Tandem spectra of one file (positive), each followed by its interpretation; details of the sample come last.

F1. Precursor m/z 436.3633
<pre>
85.102 = 183
89.060 = 999
109.066 = 70 "C7H9O+"
133.086 = 544
177.115 = 149
195.123 = 812 "C8H19O5+"
196.128 = 64
223.121 = 142
239.152 = 71
391.342 = 323 "C22H47O5+ (loss of CH3NO)"
</pre>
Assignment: Ion C23H50NO6+, likely [M+NH4]+ of C23H46O6; structure open. Likely class: Carboxylic acids and derivatives. Elutes at 5.8 min.
Ranked candidates for C23H46O6 [M+NH4]+: CCCCCCCCCCCCCCOCCOCCOCCOCCOC=O (in silico), p=14%; none of these, p=86%

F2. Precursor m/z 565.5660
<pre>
264.127 = 91
281.295 = 304 "C18H37N2+"
282.278 = 999 "C18H36NO+"
283.285 = 175
299.305 = 230 "C18H39N2O+"
309.326 = 250 "C20H41N2+"
310.309 = 909 "C20H40NO+"
311.313 = 213
327.337 = 178 "C20H43N2O+"
328.344 = 66
</pre>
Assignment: Likely N-[2-(hexadecanoylamino)ethyl]octadecanamide, CCCCCCCCCCCCCCCCCC(=O)NCCNC(=O)CCCCCCCCCCCCCCC or a close isomer (C36H72N2O2, [M+H]+). Elutes at 5.8 min.
Ranked candidates for C36H72N2O2 [M+H]+: N-[2-(hexadecanoylamino)ethyl]octadecanamide, CCCCCCCCCCCCCCCCCC(=O)NCCNC(=O)CCCCCCCCCCCCCCC, p=73%; none of these, p=27%

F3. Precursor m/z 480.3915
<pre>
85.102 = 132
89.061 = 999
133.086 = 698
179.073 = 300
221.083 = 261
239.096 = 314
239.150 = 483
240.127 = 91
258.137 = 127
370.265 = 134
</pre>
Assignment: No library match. Ranked ion formulas (unconfirmed): C25H54NO7+ 0.22. By mass alone: 89.061 C4H9O2+, 85.102 C6H13+. Possible markers: 89.061 (polyethylene glycol unit). Elutes at 5.9 min.

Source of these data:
Source: Zea mays with Bacillus subtilis
MS platform: Q-Exactive
Preparation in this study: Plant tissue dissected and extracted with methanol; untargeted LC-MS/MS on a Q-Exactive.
Treatment: Bacillus subtilis inoculation
Material: corn plant tissue
Extract: methanol
Dataset: Corn-Bacillus Interaction V
Keywords: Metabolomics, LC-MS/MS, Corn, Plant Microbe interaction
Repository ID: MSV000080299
